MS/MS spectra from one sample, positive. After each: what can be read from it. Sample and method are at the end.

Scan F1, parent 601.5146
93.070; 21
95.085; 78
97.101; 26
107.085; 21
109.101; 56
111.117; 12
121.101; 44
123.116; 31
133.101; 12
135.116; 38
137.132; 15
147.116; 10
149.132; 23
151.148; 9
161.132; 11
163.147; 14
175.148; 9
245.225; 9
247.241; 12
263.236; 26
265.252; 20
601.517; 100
C39H69O4+; most likely C39H70O5 as [M+H-H2O]+. No structure assigned. Observed at 69.0 min.
Peaks:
m/z 601.517 precursor
m/z 265.252 C18H33O+
m/z 263.236 C18H31O+
m/z 247.241 C18H31+
m/z 245.225 C18H29+
m/z 175.148 C13H19+
m/z 163.147 C12H19+
m/z 161.132 C12H17+
m/z 151.148 C11H19+
m/z 149.132 C11H17+
m/z 147.116 C11H15+
m/z 137.132 C10H17+
m/z 135.116 C10H15+
m/z 133.101 C10H13+
m/z 123.116 C9H15+
m/z 121.101 C9H13+
m/z 111.117 C8H15+
m/z 109.101 C8H13+
m/z 107.085 C8H11+
m/z 97.101 C7H13+
m/z 95.085 C7H11+
m/z 93.070 C7H9+

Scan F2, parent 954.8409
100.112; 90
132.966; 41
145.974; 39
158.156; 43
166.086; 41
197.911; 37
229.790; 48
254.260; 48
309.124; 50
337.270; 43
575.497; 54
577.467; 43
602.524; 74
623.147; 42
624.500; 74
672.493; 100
Ion formula probably C61H112NO6+. Observed at 69.0 min.

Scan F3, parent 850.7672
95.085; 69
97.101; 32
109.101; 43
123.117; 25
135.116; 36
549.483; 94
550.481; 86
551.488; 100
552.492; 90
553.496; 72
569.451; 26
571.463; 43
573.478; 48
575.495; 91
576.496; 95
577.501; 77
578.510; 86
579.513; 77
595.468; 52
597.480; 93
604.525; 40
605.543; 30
Fragments with one fitting formula: 135.116 C10H15+, 123.117 C9H15+, 109.101 C8H13+, 97.101 C7H13+, 95.085 C7H11+. Observed at 69.0 min.

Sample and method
Source: Mus musculus
Mass spectrometer: LTQ Orbitrap Velos Pro
Preparation in this study: Lung homogenized in ammonium bicarbonate; MPLEx chloroform/methanol extraction, lipid (organic) phase analysed by LC-MS/MS on LTQ Orbitrap Velos Pro, positive mode.
Run details: method: lipidomics LC-MS/MS positive mode, LTQ Orbitrap Velos Pro; material: lung; time: 2 days
Title: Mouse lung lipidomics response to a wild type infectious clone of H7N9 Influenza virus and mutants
